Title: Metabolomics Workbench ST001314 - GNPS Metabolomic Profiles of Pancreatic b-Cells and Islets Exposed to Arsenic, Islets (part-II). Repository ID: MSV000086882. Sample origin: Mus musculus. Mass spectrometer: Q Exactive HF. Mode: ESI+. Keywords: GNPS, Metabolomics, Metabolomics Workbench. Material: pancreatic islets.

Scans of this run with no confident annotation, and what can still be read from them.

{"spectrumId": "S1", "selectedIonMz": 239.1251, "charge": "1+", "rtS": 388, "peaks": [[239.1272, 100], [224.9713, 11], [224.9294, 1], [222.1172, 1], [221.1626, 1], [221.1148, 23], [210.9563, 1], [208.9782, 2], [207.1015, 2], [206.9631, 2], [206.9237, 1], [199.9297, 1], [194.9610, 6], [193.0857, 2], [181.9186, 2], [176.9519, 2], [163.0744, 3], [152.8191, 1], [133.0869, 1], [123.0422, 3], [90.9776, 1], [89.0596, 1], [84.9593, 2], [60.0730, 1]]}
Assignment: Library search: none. Formula: undetermined. Mass differences fit H2O to 221.1148.

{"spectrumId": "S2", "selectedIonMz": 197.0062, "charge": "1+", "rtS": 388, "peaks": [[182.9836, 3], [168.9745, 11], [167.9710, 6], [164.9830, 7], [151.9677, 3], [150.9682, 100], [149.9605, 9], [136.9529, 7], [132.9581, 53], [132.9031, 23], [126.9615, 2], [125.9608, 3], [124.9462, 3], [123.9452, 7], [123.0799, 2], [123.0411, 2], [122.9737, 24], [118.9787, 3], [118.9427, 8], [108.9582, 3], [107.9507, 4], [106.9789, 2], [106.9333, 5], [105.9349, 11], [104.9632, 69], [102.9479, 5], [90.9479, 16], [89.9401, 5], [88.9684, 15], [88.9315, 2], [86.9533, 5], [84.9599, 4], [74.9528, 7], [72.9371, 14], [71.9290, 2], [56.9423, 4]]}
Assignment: Reads as inorganic or metal-containing ion. Estimated probability 0.80.

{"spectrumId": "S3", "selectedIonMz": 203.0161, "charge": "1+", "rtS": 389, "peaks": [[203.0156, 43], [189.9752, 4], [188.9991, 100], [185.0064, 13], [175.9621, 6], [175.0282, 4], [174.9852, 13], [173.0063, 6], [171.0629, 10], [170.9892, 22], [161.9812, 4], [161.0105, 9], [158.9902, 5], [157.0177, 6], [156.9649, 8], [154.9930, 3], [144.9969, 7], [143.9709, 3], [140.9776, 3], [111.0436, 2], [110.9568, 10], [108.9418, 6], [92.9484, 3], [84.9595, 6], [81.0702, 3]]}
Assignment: Reads as calcium adduct ion (CaC5H11N2O2S+). Estimated probability 0.80.

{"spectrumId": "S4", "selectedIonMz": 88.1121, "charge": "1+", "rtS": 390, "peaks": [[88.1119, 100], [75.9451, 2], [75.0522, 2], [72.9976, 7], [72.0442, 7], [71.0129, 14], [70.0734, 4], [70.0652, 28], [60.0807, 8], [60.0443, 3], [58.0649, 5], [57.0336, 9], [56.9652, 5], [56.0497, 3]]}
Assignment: C5H14N+; most likely C5H13N as [M+H]+. No structure assigned.

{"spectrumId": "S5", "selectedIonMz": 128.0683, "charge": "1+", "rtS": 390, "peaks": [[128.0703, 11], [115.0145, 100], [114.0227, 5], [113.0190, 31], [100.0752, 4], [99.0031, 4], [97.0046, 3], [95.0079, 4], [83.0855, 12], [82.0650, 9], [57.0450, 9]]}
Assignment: Ion formula C4H11NNaO2+; adduct and structure open. Another ion of the same compound would help confirm this. Much of the strong signal is not assigned to this ion.

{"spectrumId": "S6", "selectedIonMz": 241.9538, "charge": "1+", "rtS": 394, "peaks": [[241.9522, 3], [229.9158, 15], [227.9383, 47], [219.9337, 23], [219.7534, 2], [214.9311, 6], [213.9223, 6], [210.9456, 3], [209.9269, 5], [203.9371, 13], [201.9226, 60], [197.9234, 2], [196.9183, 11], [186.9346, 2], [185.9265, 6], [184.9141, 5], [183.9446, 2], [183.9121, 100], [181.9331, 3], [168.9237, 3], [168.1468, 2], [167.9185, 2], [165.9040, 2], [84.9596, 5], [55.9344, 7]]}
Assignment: Reads as inorganic or metal-containing ion. Estimated probability 0.80.

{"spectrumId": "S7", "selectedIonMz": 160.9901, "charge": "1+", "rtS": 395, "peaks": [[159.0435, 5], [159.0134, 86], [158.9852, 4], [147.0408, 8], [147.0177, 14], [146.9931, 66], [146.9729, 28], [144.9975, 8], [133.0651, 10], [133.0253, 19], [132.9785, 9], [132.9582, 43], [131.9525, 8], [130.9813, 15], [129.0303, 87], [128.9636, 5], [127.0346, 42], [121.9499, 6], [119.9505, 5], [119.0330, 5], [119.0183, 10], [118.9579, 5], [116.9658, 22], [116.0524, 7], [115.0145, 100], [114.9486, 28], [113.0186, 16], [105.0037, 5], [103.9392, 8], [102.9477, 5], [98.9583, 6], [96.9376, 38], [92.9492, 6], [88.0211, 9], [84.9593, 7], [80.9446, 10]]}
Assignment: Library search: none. Formula: undetermined. Mass differences fit C2H4 to 132.9582, C2H6O to 114.9486.

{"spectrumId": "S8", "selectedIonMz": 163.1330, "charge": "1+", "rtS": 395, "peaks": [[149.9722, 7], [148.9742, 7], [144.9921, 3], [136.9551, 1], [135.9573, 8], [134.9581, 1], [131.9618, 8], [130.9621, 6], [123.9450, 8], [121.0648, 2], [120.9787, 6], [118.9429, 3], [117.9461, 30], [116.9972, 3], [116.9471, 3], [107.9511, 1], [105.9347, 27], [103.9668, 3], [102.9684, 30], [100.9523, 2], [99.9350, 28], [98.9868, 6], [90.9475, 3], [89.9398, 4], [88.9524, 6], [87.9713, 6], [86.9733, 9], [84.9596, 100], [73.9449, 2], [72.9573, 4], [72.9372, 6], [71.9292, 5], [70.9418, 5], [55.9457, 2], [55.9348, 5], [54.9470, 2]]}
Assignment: Reads as inorganic or metal-containing ion. Estimated probability 0.80.

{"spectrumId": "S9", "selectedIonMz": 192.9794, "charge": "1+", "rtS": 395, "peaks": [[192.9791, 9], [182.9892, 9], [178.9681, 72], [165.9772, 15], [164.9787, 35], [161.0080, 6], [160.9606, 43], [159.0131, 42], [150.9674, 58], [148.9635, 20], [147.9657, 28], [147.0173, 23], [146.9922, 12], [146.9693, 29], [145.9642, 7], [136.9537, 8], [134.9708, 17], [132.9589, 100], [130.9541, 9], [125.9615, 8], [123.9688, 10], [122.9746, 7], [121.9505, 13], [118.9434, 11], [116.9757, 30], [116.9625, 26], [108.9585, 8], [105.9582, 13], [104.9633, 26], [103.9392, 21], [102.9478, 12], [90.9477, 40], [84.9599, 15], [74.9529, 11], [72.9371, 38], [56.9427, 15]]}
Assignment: Reads as inorganic or metal-containing ion. Estimated probability 0.80.

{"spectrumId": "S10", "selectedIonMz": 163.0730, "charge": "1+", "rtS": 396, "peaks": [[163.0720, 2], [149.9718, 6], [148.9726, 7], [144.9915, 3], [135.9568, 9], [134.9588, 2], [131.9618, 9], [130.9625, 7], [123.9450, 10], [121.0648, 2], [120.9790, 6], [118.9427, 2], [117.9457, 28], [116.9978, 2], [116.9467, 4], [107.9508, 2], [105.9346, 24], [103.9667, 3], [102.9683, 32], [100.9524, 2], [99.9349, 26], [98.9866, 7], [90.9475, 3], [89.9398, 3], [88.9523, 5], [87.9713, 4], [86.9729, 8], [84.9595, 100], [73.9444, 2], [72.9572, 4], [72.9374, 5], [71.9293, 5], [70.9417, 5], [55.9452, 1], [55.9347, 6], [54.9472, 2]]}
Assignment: Reads as inorganic or metal-containing ion. Estimated probability 0.80.

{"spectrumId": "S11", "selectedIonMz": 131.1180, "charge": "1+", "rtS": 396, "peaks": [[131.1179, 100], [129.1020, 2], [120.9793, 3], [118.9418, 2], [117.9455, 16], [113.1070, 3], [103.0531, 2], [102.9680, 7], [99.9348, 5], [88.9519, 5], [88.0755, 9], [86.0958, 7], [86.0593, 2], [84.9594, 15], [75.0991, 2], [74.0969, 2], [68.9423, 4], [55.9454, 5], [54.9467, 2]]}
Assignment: Ion formula probably C6H15N2O+.

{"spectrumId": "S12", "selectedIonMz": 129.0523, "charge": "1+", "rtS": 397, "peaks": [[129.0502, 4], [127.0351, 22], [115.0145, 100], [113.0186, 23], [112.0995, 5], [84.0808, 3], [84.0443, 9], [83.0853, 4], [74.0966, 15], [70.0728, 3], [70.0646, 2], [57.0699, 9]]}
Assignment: Reads as magnesium adduct ion (MgC6H10Na+). Estimated probability 0.62.

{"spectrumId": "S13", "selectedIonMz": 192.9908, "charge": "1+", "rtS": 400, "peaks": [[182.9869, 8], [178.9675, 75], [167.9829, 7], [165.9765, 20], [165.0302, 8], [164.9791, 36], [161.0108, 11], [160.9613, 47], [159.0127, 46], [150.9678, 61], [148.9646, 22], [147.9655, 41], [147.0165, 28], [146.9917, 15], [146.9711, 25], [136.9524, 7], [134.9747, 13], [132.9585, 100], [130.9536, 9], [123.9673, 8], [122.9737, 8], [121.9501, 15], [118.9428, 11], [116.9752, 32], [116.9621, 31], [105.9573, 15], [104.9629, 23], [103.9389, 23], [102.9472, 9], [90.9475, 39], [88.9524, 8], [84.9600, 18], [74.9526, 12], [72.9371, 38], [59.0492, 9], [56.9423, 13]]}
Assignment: Reads as inorganic or metal-containing ion. Estimated probability 0.80.

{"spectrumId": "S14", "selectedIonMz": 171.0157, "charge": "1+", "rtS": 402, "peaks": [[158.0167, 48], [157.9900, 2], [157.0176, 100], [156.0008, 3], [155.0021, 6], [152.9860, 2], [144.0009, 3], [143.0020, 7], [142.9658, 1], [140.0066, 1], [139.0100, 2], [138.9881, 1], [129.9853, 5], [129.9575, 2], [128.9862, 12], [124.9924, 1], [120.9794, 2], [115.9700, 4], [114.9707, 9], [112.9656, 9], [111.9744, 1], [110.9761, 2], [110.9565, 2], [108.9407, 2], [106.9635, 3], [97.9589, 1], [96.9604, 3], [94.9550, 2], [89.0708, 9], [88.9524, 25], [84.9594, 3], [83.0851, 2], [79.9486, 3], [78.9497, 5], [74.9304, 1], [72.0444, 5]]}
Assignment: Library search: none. Formula: undetermined.

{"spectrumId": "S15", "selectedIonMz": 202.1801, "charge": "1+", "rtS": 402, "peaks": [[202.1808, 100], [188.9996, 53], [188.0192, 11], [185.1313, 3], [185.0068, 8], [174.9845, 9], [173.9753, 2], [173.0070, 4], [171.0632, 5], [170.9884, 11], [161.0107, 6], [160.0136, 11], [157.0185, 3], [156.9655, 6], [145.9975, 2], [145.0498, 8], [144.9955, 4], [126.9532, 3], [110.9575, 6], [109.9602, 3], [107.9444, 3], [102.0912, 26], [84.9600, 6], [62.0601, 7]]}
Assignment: Ion formula C11H24NO2+; adduct and structure open.

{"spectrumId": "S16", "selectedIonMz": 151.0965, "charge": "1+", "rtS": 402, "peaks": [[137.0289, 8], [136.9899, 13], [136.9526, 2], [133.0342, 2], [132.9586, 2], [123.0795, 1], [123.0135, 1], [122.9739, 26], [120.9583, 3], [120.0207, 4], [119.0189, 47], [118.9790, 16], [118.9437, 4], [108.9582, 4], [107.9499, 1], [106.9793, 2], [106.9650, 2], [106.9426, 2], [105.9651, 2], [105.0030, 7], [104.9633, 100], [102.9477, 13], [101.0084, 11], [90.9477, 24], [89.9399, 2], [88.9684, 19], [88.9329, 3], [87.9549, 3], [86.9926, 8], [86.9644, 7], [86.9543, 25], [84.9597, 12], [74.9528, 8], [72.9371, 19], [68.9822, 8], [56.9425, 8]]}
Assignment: Ion formula probably C6H15O4+. Much of the strong signal is not assigned to this ion.
